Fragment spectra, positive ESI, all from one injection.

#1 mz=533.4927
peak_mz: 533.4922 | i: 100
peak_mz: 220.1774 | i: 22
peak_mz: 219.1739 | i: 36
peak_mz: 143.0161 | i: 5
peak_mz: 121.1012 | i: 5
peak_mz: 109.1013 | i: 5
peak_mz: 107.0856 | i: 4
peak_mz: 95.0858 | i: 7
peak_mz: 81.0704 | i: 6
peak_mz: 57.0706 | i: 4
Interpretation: Fragments with one fitting formula: 121.1012 C9H13+, 109.1013 C8H13+, 107.0856 C8H11+, 95.0858 C7H11+, 81.0704 C6H9+. Retention 3342 s.

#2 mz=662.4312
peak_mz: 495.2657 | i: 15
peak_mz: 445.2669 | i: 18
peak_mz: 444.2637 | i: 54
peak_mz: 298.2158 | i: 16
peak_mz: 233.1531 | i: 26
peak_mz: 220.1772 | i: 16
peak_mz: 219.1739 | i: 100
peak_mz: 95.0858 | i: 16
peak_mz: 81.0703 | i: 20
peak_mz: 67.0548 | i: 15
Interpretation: Ion formula probably C30H64NO14+. This spectrum alone may not be enough to confirm it. Estimated probability 0.52. Retention 3356 s.
Fragment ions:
233.1531 C15H21O2+
219.1739 C15H23O+
95.0858 C7H11+
81.0703 C6H9+
67.0548 C5H7+

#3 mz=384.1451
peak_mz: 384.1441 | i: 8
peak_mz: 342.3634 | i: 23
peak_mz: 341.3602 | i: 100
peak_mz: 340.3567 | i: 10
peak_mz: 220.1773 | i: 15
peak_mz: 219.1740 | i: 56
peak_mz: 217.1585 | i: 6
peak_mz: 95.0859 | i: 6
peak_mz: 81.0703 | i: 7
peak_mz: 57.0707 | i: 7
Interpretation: Fragments with one fitting formula: 95.0859 C7H11+, 81.0703 C6H9+. Retention 3350 s.

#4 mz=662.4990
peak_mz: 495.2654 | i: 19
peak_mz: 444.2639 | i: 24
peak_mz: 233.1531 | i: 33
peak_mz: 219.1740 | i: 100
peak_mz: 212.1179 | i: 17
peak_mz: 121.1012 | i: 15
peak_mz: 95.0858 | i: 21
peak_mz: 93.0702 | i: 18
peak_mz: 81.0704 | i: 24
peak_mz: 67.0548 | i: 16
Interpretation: Fragments with one fitting formula: 121.1012 C9H13+, 95.0858 C7H11+, 93.0702 C7H9+, 81.0704 C6H9+. Retention 3346 s.

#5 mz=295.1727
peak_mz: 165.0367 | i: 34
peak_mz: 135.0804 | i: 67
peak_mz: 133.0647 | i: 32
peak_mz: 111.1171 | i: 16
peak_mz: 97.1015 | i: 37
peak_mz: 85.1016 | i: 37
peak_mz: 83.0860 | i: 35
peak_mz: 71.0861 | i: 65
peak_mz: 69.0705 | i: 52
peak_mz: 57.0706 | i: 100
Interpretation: Fragments with one fitting formula: 135.0804 C9H11O+, 111.1171 C8H15+, 97.1015 C7H13+, 85.1016 C6H13+, 83.0860 C6H11+. Retention 3342 s.

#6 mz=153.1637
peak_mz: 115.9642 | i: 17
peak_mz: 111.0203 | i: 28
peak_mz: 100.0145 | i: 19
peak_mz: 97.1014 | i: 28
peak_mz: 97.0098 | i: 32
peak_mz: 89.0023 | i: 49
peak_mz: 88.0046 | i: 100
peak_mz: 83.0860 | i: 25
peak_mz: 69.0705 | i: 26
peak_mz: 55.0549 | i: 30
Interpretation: Ion formula probably C11H21+. Some main peaks are unassigned, so the spectrum may be mixed. Retention 3356 s.

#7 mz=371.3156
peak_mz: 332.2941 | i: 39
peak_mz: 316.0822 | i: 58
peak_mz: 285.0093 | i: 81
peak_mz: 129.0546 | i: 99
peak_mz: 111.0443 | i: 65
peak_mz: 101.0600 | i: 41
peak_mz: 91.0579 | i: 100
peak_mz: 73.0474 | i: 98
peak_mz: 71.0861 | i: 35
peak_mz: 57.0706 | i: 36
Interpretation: Ion formula C22H43O4+; adduct and structure open. Class: Fatty Acyls. Estimated probability 1.00. Retention 3345 s.
Fragment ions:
129.0546 C6H9O3+
111.0443 C6H7O2+
101.0600 C5H9O2+
71.0861 C5H11+
57.0706 C4H9+

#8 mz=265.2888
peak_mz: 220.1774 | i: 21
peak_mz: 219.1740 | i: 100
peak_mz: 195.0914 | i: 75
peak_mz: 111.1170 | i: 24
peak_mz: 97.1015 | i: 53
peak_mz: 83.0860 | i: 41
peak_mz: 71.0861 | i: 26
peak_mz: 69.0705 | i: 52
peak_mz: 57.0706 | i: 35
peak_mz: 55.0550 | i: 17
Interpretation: Fragments with one fitting formula: 111.1170 C8H15+, 97.1015 C7H13+, 83.0860 C6H11+. Retention 3352 s.

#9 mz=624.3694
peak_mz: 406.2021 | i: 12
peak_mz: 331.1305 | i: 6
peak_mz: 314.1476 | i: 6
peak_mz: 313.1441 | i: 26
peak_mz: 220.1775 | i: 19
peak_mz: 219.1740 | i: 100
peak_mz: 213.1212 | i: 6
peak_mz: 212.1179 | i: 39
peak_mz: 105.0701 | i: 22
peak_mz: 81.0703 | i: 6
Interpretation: Fragments with one fitting formula: 105.0701 C8H9+, 81.0703 C6H9+. Retention 3347 s.

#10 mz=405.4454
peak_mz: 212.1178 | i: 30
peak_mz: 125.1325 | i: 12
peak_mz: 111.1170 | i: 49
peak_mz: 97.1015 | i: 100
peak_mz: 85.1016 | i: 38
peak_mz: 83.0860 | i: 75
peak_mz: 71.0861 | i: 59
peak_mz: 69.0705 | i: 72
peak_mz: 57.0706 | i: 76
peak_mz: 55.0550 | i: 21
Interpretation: Ion formula probably C29H57+. Another ion of the same compound would help confirm this. Estimated probability 0.73. Retention 3344 s.
Fragment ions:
125.1325 C9H17+
111.1170 C8H15+
97.1015 C7H13+
85.1016 C6H13+
83.0860 C6H11+
71.0861 C5H11+
69.0705 C5H9+
57.0706 C4H9+
55.0550 C4H7+

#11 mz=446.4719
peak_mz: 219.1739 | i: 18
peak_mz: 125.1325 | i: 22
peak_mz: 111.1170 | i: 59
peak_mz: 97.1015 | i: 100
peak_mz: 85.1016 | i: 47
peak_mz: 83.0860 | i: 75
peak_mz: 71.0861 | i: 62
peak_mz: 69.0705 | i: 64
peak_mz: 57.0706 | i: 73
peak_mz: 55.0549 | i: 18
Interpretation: Ion formula probably C31H60N+. Estimated probability 0.82. Retention 3339 s.
Fragment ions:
125.1325 C9H17+
111.1170 C8H15+
97.1015 C7H13+
85.1016 C6H13+
83.0860 C6H11+
71.0861 C5H11+
69.0705 C5H9+
57.0706 C4H9+
55.0549 C4H7+

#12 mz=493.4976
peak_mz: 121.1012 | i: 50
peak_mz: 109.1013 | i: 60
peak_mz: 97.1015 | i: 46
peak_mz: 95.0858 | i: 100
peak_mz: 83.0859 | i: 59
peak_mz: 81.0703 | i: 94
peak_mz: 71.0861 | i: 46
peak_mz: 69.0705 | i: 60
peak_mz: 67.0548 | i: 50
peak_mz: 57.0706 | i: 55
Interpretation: Ion C33H65O2+, likely [M+H]+ of C33H64O2; structure open. Estimated probability 0.77. Retention 3360 s.
Fragment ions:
121.1012 C9H13+
109.1013 C8H13+
97.1015 C7H13+
95.0858 C7H11+
83.0859 C6H11+
81.0703 C6H9+
71.0861 C5H11+
69.0705 C5H9+
67.0548 C5H7+
57.0706 C4H9+

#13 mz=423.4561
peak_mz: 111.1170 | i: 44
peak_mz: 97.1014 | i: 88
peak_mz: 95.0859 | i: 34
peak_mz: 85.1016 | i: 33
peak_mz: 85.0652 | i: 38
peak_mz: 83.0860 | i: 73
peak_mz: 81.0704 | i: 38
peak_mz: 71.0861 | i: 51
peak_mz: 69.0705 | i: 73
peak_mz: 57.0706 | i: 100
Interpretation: Ion C29H59O+, likely [M+H]+ of C29H58O; structure open. Estimated probability 0.77. Retention 3356 s.
Fragment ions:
111.1170 C8H15+
97.1014 C7H13+
95.0859 C7H11+
85.1016 C6H13+
85.0652 C5H9O+
83.0860 C6H11+
81.0704 C6H9+
71.0861 C5H11+
69.0705 C5H9+
57.0706 C4H9+

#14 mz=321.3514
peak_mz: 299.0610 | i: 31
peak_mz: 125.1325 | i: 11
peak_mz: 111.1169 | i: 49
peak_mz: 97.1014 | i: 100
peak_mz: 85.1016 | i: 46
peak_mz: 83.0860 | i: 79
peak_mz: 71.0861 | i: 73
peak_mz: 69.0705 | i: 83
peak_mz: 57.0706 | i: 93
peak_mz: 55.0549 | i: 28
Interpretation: Ion formula probably C23H45+. Estimated probability 0.59. Retention 3357 s.
Fragment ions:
125.1325 C9H17+
111.1169 C8H15+
97.1014 C7H13+
85.1016 C6H13+
83.0860 C6H11+
71.0861 C5H11+
69.0705 C5H9+
57.0706 C4H9+
55.0549 C4H7+

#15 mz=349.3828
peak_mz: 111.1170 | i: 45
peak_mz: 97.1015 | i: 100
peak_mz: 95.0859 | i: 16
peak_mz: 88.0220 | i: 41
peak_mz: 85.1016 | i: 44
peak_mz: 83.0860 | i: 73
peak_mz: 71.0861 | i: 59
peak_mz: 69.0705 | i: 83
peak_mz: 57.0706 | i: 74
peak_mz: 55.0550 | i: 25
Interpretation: Ion formula probably C25H49+. Estimated probability 0.59. Retention 3341 s.
Fragment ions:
111.1170 C8H15+
97.1015 C7H13+
95.0859 C7H11+
85.1016 C6H13+
83.0860 C6H11+
71.0861 C5H11+
69.0705 C5H9+
57.0706 C4H9+
55.0550 C4H7+

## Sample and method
Organism or sample type: Nelumbo nucifera
Instrument: Q Exactive
Study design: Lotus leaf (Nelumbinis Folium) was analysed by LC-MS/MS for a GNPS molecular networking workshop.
Method: Q Exactive
Material: leaf
Title: Workshop molecular network
